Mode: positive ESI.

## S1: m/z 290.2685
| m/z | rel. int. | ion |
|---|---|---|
| 56.050 | 12 | C3H6N+ |
| 57.070 | 8 | C4H9+ |
| 58.065 | 6 | C3H8N+ |
| 60.044 | 1 |  |
| 71.085 | 3 | C5H11+ |
| 74.060 | 10 | C3H8NO+ |
| 83.085 | 1 |  |
| 85.101 | 1 |  |
| 86.060 | 2 | C4H8NO+ |
| 88.076 | 30 | C4H10NO+ |
| 93.070 | 1 |  |
| 104.071 | 1 |  |
| 118.086 | 6 | C5H12NO2+ (C11H24O lost) |
| 122.081 | 6 | C4H12NO3+ (C12H24 lost) |
| 183.020 | 1 |  |
| 233.846 | 1 |  |
| 242.222 | 2 |  |
| 242.247 | 37 | C15H32NO+ (CH4O2 lost) |
| 290.268 | 100 | C16H36NO3+ (precursor) |
Assignment: C16H36NO3+; most likely C16H35NO3 as [M+H]+. No structure assigned. Class: Organonitrogen compounds. RT 5.9 min.
Ranked candidates for C16H35NO3 [M+H]+: 49% N,N-bis(2-hydroxyethyl)dodecan-1-amine oxide, CCCCCCCCCCCC[N+]([O-])(CCO)CCO | 51% none of these

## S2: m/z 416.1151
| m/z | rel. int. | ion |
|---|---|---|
| 66.099 | 7 |  |
| 75.920 | 6 |  |
| 77.992 | 6 |  |
| 79.054 | 6 | C6H7+ |
| 91.067 | 6 |  |
| 119.085 | 100 | C9H11+ |
| 120.088 | 16 |  |
| 202.136 | 6 |  |
| 295.080 | 11 | C14H15O7+ (CH8NNaO4 lost) |
| 360.174 | 7 |  |
| 398.105 | 62 | C15H21NNaO10+ (H2O lost) |
| 416.115 | 48 | C15H23NNaO11+ (precursor) |
Assignment: C15H23NNaO11+; most likely C15H23NO11 as [M+Na]+. No structure assigned. Another ion of the same compound would help confirm this. RT 7.9 min.

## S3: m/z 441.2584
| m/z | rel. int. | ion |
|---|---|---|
| 55.054 | 10 | C4H7+ |
| 57.034 | 13 | C3H5O+ |
| 57.070 | 9 | C4H9+ |
| 69.070 | 19 | C5H9+ |
| 71.085 | 9 | C5H11+ |
| 81.070 | 15 | C6H9+ |
| 83.085 | 9 | C6H11+ |
| 93.070 | 10 | C7H9+ |
| 95.085 | 17 | C7H11+ |
| 97.101 | 8 | C7H13+ |
| 98.984 | 88 | H4O4P+ |
| 105.070 | 9 | C8H9+ |
| 107.085 | 8 | C8H11+ |
| 109.101 | 9 | C8H13+ |
| 121.101 | 7 | C9H13+ |
| 123.117 | 7 | C9H15+ |
| 149.096 | 20 | C10H13O+ |
| 155.010 | 100 | C3H8O5P+ |
| 173.021 | 11 | C3H10O6P+ |
| 229.047 | 15 | C6H14O7P+ |
| 299.258 | 13 | C18H35O3+ (C2H7O5P lost) |
| 300.261 | 9 |  |
Assignment: Probably LPG O-14:1, C20H41O8P, as [M+H]+. RT 7.3 min.

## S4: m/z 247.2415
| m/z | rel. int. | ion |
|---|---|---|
| 55.054 | 8 | C4H7+ (C14H24 lost) |
| 63.898 | 5 |  |
| 67.054 | 57 | C5H7+ (C13H24 lost) |
| 69.070 | 10 | C5H9+ (C13H22 lost) |
| 79.054 | 19 | C6H7+ (C12H24 lost) |
| 81.070 | 39 | C6H9+ (C12H22 lost) |
| 83.085 | 8 | C6H11+ (C12H20 lost) |
| 93.070 | 21 | C7H9+ (C11H22 lost) |
| 95.085 | 49 | C7H11+ (C11H20 lost) |
| 98.984 | 100 |  |
| 107.085 | 10 | C8H11+ (C10H20 lost) |
| 109.101 | 24 | C8H13+ (C10H18 lost) |
| 121.101 | 39 | C9H13+ (C9H18 lost) |
| 123.117 | 7 | C9H15+ (C9H16 lost) |
| 135.117 | 38 | C10H15+ (C8H16 lost) |
| 149.132 | 7 | C11H17+ (C7H14 lost) |
| 166.094 | 5 |  |
| 173.020 | 31 |  |
| 181.830 | 6 |  |
| 247.242 | 56 | C18H31+ (precursor) |
Assignment: Composition C18H31+; not identified further. RT 8.6 min.
Ranked candidates for C18H32O [M+H-H2O]+: 7% octadeca-7,9,12-trien-6-ol, CCCCCC=CCC=CC=CC(O)CCCCC | 93% none of these

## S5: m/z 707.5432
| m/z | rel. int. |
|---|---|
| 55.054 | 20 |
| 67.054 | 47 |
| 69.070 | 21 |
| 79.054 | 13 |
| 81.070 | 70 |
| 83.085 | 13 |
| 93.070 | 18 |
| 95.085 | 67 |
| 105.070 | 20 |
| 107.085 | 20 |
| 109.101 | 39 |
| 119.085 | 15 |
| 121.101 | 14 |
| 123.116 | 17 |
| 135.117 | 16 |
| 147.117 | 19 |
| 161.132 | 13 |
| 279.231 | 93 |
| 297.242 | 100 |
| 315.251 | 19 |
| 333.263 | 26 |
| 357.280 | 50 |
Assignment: Formula candidates: C42H75O8+ (96% of fragment height). Top candidate: [M+H]+ of C42H74O8. If C42H75O8+: fragments: 357.280 C24H37O2+, 333.263 C18H37O5+, 297.242 C18H33O3+, 279.231 C18H31O2+, 161.132 C12H17+, 147.117 C11H15+, 135.117 C10H15+, 123.116 C9H15+, 121.101 C9H13+, 119.085 C9H11+, 109.101 C8H13+, 107.085 C8H11+, 105.070 C8H9+, 95.085 C7H11+, 93.070 C7H9+, 83.085 C6H11+, 81.070 C6H9+, 79.054 C6H7+, 69.070 C5H9+, 67.054 C5H7+, 55.054 C4H7+. RT 8.0 min.

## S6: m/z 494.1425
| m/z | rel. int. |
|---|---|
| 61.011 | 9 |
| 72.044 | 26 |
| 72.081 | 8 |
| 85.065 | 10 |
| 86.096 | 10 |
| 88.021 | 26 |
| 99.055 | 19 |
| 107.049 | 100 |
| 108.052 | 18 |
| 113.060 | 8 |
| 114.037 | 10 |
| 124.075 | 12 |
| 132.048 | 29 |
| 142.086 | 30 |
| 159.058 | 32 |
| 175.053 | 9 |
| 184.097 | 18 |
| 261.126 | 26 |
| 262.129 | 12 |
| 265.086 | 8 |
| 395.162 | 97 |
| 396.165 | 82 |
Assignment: C21H25N4O8S+; most likely C21H24N4O8S as [M+H]+. No structure assigned. The selected precursor is its M+1 isotope peak. RT 4.1 min.

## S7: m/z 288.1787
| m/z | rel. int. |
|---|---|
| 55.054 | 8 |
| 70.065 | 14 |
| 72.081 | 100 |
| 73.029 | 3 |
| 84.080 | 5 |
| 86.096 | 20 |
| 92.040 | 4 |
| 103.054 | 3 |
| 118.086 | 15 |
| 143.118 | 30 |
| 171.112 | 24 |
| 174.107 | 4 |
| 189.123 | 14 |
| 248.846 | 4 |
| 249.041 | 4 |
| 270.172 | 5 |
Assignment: Small ions: 143.118 C7H15N2O+, 118.086 C5H12NO2+, 86.096 C5H12N+, 72.081 C4H10N+, 70.065 C4H8N+, 55.054 C4H7+. RT 3.3 min.

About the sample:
Organism: Mus musculus
MS platform: Q Exactive
This injection: extract: 70% methanol; material: feces
Project: BAAT knockout mouse metabolome
MassIVE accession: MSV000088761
